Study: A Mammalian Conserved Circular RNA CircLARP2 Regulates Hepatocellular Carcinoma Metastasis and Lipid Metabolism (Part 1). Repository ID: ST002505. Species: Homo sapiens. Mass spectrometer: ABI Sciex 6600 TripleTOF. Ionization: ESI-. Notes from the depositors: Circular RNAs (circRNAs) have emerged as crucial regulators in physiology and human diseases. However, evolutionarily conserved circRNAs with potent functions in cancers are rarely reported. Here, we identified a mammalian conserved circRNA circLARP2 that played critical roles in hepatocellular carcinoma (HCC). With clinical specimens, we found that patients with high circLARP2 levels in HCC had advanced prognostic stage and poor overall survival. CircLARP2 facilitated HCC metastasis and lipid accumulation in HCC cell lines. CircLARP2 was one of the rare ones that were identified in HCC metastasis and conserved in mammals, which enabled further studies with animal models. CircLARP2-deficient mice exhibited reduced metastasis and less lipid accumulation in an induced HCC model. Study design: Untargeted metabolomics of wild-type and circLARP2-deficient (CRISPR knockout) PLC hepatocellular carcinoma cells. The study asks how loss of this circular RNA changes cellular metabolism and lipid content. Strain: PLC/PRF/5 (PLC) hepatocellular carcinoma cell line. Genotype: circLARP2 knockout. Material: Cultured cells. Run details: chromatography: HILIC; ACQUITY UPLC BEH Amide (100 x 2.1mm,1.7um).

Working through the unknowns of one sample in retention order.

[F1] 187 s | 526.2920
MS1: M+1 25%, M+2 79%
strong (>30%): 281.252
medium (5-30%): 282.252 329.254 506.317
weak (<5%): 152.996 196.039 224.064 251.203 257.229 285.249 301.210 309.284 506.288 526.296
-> Ion formula probably C25H46NNaO7P-. Another ion of the same compound would help confirm this. Some main peaks are unassigned, so the spectrum may be mixed.

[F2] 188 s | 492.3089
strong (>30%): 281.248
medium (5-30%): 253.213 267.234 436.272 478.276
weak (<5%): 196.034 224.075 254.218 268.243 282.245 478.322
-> Ion formula probably C24H47NO7P-. Class: Glycerophospholipids. Estimated probability 0.57.
Fragment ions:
- 281.248 = C18H33O2-
- 267.234 = C17H31O2-

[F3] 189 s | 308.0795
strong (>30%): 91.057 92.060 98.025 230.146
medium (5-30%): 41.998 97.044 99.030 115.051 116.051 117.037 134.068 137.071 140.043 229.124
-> Low-mass fragments fit 116.051 C8H6N-, 98.025 C4H4NO2-.

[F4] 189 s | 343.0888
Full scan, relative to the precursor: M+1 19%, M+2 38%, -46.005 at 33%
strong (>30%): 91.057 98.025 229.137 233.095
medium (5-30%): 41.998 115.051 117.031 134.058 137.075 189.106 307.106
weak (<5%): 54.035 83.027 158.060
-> Composition C15H20ClN2O3S-; not identified further. Another ion of the same compound would help confirm this.

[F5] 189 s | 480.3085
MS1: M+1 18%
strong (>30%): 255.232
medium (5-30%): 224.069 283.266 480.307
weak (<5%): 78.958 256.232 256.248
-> Likely formula C23H48NO7P ([M-H]-, ion C23H47NO7P-). Class: Glycerophospholipids. Estimated probability 0.98.
Chance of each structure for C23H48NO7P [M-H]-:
- CCCCCCCCCCCCCCCC(=O)OCC(O)COP(=O)(O)OCCN(C)C (0.30)
- something else (0.70)
Fragment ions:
- 480.307 = C23H47NO7P- precursor
- 255.232 = C16H31O2-
- 224.069 = C7H15NO5P-

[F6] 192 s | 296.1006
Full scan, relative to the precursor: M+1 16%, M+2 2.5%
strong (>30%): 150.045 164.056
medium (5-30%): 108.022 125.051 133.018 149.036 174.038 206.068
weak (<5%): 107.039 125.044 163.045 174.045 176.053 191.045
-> Likely formula C11H15N5O5 ([M-H]-, ion C11H14N5O5-).

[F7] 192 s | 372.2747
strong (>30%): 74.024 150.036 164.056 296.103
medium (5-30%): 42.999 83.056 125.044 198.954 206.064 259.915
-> Ion formula probably C20H38NO5-. This scan alone may not settle the call.

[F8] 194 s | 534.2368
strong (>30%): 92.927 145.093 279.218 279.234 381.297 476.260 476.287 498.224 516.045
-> Ion formula probably C25H42ClNO7P-. Another ion of the same compound would help confirm this. Some main peaks are unassigned, so the spectrum may be mixed. The spectrum may be mixed.

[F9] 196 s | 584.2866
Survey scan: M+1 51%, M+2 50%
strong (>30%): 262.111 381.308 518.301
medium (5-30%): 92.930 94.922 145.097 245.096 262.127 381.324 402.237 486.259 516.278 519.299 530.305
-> Low-mass fragments fit 145.097 C6H13N2O2-.

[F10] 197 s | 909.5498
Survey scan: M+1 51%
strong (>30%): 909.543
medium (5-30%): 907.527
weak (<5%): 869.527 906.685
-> Ion formula probably C49H82O13P-. This scan alone may not settle the call.

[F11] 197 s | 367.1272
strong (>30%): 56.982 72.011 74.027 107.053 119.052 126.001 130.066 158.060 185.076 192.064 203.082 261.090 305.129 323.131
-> Likely formula C20H20N2O5 ([M-H]-, ion C20H19N2O5-). This scan alone may not settle the call. Estimated probability 0.89.
Fragment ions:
- 305.129 = C19H17N2O2- (CH2O3 lost)
- 261.090 = C18H13O2-
- 203.082 = C11H11N2O2-
- 192.064 = C10H10NO3-
- 158.060 = C10H8NO-
- 130.066 = C9H8N-

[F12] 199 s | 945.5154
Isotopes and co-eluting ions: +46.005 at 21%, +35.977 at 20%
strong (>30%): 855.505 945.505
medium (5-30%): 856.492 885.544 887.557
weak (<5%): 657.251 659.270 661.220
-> Ion formula probably C49H83ClO13P-. Another ion of the same compound would help confirm this.

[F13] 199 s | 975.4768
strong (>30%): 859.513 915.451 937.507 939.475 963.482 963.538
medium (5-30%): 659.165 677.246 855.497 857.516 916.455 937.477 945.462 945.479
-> Mass differences fit C2H4O2 to 915.451. The spectrum may be mixed.

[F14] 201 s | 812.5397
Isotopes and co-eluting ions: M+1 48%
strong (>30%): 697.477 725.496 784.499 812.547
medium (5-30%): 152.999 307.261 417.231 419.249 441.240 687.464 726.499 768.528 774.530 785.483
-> Ion formula probably C44H77NO10P-. What was isolated is the M+2 isotope of that ion.

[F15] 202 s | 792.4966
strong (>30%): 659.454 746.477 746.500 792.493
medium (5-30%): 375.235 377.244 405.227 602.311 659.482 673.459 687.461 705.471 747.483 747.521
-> Ion formula probably C40H75NO12P-. Another ion of the same compound would help confirm this. The spectrum may be mixed.

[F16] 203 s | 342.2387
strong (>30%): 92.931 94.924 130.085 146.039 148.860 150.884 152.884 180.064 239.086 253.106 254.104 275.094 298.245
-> Composition C17H32N3O4-; not identified further. This scan alone may not settle the call. Some main peaks are unassigned, so the spectrum may be mixed.

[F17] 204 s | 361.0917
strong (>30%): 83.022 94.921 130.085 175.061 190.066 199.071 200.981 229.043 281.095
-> Ion formula probably C18H17O8-. Another ion of the same compound would help confirm this. Some main peaks are unassigned, so the spectrum may be mixed. The spectrum may be mixed.

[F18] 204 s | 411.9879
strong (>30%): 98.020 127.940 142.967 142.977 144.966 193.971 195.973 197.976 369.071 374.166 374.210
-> Reads as inorganic or metal-containing ion. Estimated probability 0.65. The spectrum may be mixed.

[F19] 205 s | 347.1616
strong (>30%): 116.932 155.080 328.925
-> Ion formula probably C18H23N2O5-. Some main peaks are unassigned, so the spectrum may be mixed. The spectrum may be mixed.

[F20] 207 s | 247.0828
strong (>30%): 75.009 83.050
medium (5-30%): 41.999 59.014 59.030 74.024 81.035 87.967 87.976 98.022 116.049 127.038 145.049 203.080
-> Ranked ion formulas (unconfirmed): C11H11N4O3- (score 0.73, explains 76%). If right, neutral C11H12N4O3, [M-H]-. Under C11H11N4O3-: assigned ions: 116.049 C8H6N-, 83.050 C5H7O-, 81.035 C5H5O-, 75.009 C2H3O3-, 74.024 C2H4NO2-, 59.014 C2H3O2-, 41.999 CNO-.

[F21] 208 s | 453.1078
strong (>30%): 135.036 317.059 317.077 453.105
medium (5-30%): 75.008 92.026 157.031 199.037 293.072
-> Ranked ion formulas (unconfirmed): C18H21N4O8S- (score 0.21, explains 100%). Low-mass fragments fit 75.008 C2H3O3-.

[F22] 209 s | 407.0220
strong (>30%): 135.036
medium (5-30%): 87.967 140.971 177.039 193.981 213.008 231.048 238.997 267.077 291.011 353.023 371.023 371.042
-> Ranked ion formulas (unconfirmed): C13H15N2O9S2- (score 0.62, explains 84%). If right, neutral C13H16N2O9S2, [M-H]-. Under C13H15N2O9S2-: fragment formulas: 267.077 C12H15N2O3S-, 213.008 C5H9O7S-. The spectrum may be mixed.

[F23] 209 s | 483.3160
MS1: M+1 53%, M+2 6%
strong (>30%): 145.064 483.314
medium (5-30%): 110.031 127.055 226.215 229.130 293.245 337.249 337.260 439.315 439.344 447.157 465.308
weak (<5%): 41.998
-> Mass differences fit C6H10O4 to 337.260. Low-mass fragments fit 127.055 C10H7-.

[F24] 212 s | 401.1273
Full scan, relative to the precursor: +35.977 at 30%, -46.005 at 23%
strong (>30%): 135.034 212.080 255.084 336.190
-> Ion formula probably C21H21O8-. Another ion of the same compound would help confirm this. Some main peaks are unassigned, so the spectrum may be mixed.

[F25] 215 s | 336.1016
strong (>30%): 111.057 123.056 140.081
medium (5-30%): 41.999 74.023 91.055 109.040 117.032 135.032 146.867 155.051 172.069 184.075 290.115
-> Low-mass fragments fit 91.055 C7H7-.

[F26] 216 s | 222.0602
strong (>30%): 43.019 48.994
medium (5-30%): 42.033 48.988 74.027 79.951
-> Ranked ion formulas (unconfirmed): C7H12NO7- (score 0.36, explains 61%). Low-mass fragments fit 43.019 C2H3O-, 42.033 C2H4N-.

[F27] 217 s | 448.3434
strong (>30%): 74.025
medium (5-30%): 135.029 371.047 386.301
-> Ion formula probably C27H46NO4-. Estimated probability 0.52.
Fragment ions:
- 74.025 = C2H4NO2-

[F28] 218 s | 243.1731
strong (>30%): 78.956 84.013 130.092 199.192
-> Ion formula probably C12H23N2O3-. This scan alone may not settle the call. Some main peaks are unassigned, so the spectrum may be mixed.

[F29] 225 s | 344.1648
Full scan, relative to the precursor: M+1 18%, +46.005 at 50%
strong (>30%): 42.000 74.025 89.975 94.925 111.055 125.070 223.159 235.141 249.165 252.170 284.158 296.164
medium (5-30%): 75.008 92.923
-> Ranked ion formulas (unconfirmed): C15H26N3O4S- (score 0.13, explains 77%). Low-mass fragments fit 75.008 C2H3O3-, 74.025 C2H4NO2-. Often a marker: 74.025 (glycinate); isomers are possible.
